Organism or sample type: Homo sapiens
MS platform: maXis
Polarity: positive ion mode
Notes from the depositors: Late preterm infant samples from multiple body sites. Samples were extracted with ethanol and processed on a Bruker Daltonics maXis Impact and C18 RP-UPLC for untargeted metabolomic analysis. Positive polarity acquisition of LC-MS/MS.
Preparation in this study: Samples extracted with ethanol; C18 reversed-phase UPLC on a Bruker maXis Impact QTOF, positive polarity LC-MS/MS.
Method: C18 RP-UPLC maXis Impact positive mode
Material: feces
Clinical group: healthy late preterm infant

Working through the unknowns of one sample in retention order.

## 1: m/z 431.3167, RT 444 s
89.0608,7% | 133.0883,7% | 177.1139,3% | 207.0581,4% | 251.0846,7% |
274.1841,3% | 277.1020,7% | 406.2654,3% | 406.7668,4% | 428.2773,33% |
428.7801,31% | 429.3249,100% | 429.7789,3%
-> Best ion formula, uncertain: C25H44NaO4+. Another ion of the same compound would help confirm this. Some main peaks are unassigned, so the spectrum may be mixed.

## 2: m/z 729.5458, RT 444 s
71.0867,7% C5H11+ | 85.1020,14% C6H13+ | 87.0446,9% C4H7O2+ | 89.0610,64% C4H9O2+ | 90.0646,4% |
99.1181,8% C7H15+ | 111.1179,4% C8H15+ | 113.1325,10% C8H17+ | 117.0922,11% C6H13O2+ | 127.1508,8% |
131.0706,4% C6H11O3+ | 133.0877,100% C6H13O3+ | 134.0918,6% | 161.1214,3% | 175.0989,5% C8H15O4+ |
177.1152,48% | 178.1179,4% | 183.2132,17% C13H27+ | 221.1405,11% C10H21O5+ | 227.2408,4% |
271.2663,5% C17H35O2+ | 315.2959,4% | 384.2521,4% | 406.2644,5% | 428.2771,5% |
547.3417,4% | 680.4423,4% | 729.5472,4% C37H77O13+ precursor
-> Best ion formula, uncertain: C37H77O13+. Another ion of the same compound would help confirm this.

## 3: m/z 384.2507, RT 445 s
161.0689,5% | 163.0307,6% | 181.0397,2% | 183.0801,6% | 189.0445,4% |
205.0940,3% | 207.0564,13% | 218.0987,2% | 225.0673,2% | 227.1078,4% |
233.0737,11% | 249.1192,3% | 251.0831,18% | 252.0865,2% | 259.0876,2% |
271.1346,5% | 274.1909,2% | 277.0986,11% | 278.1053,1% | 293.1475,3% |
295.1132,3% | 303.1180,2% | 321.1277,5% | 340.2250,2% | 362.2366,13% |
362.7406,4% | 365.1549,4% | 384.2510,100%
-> Probably not a sample metabolite as such: calcium adduct ion, CaC16H39N3O3Na+.

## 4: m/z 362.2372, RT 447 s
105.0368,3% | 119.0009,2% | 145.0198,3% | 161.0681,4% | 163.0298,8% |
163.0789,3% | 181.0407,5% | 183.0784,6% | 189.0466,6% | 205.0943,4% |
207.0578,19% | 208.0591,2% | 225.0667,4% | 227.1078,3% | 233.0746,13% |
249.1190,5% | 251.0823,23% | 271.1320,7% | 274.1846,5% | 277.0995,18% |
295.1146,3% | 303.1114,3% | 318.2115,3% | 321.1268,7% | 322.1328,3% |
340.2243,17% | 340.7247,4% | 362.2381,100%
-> Probably not a sample metabolite as such: calcium adduct ion, CaC17H39N2OCl+.

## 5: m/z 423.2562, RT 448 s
134.9859,10% C3H4O4P+ | 152.9969,44% C3H6O5P+ | 162.9814,33% C4H4O5P+ | 180.9922,100% C4H6O6P+ | 181.9956,5% |
199.0029,16% | 237.0563,5%
-> [M+H]+ of C20H39O7P; best candidate, uncertain: dibutyl 2-dibutoxyphosphorylbutanedioate, CCCCOC(=O)CC(C(=O)OCCCC)P(=O)(OCCCC)OCCCC. This scan alone may not settle the call.
Chance of each structure for C20H39O7P [M+H]+: dibutyl 2-dibutoxyphosphorylbutanedioate, CCCCOC(=O)CC(C(=O)OCCCC)P(=O)(OCCCC)OCCCC: 0.53; not listed: 0.47

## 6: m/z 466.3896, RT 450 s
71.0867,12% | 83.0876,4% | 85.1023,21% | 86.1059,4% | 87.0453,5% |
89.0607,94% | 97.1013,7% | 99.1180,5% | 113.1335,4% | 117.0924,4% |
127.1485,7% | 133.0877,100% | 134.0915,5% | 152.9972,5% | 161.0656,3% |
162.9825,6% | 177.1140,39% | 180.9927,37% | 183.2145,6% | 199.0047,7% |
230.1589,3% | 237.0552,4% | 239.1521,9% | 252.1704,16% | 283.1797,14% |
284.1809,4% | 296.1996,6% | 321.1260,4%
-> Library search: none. No formula scored well. Small ions: 127.1485 C9H19+, 99.1180 C7H15+, 97.1013 C7H13+, 89.0607 C4H9O2+, 85.1023 C6H13+, 71.0867 C5H11+.

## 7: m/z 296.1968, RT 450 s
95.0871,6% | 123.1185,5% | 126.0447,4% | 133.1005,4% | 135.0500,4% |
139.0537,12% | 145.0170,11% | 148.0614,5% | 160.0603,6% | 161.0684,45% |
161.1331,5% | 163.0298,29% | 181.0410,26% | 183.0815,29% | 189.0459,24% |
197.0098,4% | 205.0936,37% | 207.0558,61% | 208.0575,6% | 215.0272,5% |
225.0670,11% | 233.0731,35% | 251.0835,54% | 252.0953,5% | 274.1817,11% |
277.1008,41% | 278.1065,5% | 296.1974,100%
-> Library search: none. No formula scored well. Small ions: 123.1185 C9H15+, 95.0871 C7H11+.

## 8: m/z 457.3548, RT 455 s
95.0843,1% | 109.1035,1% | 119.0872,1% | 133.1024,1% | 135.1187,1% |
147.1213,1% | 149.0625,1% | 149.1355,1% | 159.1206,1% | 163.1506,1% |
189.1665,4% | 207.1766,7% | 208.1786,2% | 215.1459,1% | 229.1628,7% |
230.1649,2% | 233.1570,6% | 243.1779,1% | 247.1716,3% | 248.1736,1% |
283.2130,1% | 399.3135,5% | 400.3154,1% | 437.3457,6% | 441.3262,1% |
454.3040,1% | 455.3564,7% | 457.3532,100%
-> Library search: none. No formula scored well. Small ions: 135.1187 C10H15+, 133.1024 C10H13+.

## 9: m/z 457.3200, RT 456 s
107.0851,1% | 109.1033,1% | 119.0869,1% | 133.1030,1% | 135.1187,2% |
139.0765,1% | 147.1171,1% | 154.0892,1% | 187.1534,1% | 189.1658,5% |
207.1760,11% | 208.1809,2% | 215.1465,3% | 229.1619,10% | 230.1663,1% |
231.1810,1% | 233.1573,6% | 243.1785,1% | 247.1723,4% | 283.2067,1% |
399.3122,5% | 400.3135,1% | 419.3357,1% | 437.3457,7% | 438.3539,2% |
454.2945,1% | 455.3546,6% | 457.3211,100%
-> Possibly a dimer of the ion at 229.1619. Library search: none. No formula scored well. Small ions: 135.1187 C10H15+, 109.1033 C8H13+.

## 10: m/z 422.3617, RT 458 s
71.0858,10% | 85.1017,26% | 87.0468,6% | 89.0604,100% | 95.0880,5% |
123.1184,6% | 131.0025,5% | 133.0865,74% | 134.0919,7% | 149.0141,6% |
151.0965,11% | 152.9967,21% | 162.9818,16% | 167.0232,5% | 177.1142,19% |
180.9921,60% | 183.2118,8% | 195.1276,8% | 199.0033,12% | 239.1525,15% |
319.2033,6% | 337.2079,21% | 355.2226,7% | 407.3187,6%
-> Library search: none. No formula scored well. Small ions: 123.1184 C9H15+, 89.0604 C4H9O2+, 85.1017 C6H13+, 71.0858 C5H11+.

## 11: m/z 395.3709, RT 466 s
81.0712,27% C6H9+ | 95.0862,23% C7H11+ | 105.0711,23% C8H9+ | 107.0861,20% C8H11+ | 109.1021,16% C8H13+ |
117.0709,20% C9H9+ | 119.0861,13% C9H11+ | 121.1015,16% C9H13+ | 123.1177,15% C9H15+ | 131.0872,29% C10H11+ |
133.1025,46% C10H13+ | 135.1178,17% C10H15+ | 143.0873,9% C11H11+ | 145.1024,100% C11H13+ | 146.1054,10% |
147.1180,46% C11H15+ | 149.1351,9% | 157.1022,21% C12H13+ | 159.1185,97% C12H15+ | 160.1229,14% |
161.1349,21% | 173.1347,29% C13H17+ | 185.1349,14% C14H17+ | 187.1492,11% C14H19+ | 199.1507,15% C15H19+ |
213.1651,23% C16H21+ | 241.1967,11% C18H25+ | 395.3718,77% C29H47+ precursor
-> Likely formula C29H50O2 ([M+H-2H2O]+, ion C29H47+). Likely class: Steroids and steroid derivatives.

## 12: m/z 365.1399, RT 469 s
105.0345,10% C7H5O+ | 163.0763,4% C10H11O2+ | 243.1028,4% C15H15O3+ | 331.2183,5% | 365.1402,100% C20H22NaO5+ precursor
-> Likely formula C20H22O5 ([M+Na]+, ion C20H22NaO5+). Likely class: Benzene and substituted derivatives. This scan alone may not settle the call.
Chance of each structure for C20H22O5 [M+Na]+: Di(propylene glycol) dibenzoate, CC(COCC(C)OC(=O)c1ccccc1)OC(=O)c1ccccc1: 0.23; 2-(2-benzoyloxypropoxy)propyl benzoate, CC(COC(=O)c1ccccc1)OCC(C)OC(=O)c1ccccc1: 0.16; 3-(3-benzoyloxypropoxy)propyl benzoate, O=C(OCCCOCCCOC(=O)c1ccccc1)c1ccccc1: 0.12; 2-(1-benzoyloxypropan-2-yloxy)propyl benzoate, CC(COC(=O)c1ccccc1)OC(C)COC(=O)c1ccccc1: 0.05; not listed: 0.44

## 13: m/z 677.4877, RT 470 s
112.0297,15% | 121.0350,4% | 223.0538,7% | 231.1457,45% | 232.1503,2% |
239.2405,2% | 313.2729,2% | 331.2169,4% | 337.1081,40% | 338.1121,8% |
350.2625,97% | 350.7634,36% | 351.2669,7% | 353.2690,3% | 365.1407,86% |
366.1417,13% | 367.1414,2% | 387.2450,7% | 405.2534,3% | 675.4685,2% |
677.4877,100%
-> Best ion formula, uncertain: C34H70NaO11+. Another ion of the same compound would help confirm this.

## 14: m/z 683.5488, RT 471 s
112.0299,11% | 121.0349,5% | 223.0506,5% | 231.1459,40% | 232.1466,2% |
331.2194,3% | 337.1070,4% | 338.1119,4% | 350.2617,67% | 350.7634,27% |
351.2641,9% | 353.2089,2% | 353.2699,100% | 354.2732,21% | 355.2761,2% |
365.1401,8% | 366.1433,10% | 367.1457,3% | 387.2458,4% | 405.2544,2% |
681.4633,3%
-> Ion formula C38H76NaO8+; adduct and structure open. This scan alone may not settle the call.

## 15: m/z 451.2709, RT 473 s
89.0597,8% C4H9O2+ | 95.0886,5% | 133.0880,13% C6H13O3+ | 383.3332,5% | 395.2034,6% C19H32NaO7+ (C4H8 lost) |
425.3455,5% | 435.3310,5% | 451.2717,100% C23H40NaO7+ precursor
-> Likely formula C23H40O7 ([M+Na]+, ion C23H40NaO7+). Another ion of the same compound would help confirm this.

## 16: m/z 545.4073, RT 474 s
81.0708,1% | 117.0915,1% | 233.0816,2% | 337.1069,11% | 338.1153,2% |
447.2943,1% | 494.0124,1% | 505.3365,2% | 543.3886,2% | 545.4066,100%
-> Best ion formula, uncertain: C28H58NaO8+. Another ion of the same compound would help confirm this.

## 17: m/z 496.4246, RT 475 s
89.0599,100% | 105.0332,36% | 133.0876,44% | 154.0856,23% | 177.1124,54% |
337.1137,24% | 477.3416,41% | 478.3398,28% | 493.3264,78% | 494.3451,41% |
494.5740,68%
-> Best ion formula, uncertain: C26H58NO7+. This scan alone may not settle the call.

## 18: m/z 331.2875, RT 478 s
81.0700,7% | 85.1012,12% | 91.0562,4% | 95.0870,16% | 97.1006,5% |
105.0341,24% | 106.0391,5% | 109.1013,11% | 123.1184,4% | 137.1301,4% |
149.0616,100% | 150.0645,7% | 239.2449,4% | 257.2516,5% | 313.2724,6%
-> Best ion formula, uncertain: C19H39O4+. This scan alone may not settle the call. Some main peaks are unassigned, so the spectrum may be mixed.

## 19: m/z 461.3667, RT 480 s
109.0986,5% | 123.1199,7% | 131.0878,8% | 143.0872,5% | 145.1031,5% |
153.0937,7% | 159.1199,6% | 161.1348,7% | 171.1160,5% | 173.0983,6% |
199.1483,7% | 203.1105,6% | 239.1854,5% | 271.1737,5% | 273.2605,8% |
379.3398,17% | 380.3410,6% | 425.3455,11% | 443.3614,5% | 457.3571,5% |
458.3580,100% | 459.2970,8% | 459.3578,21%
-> Ion formula C29H49O4+; adduct and structure open. This scan alone may not settle the call.
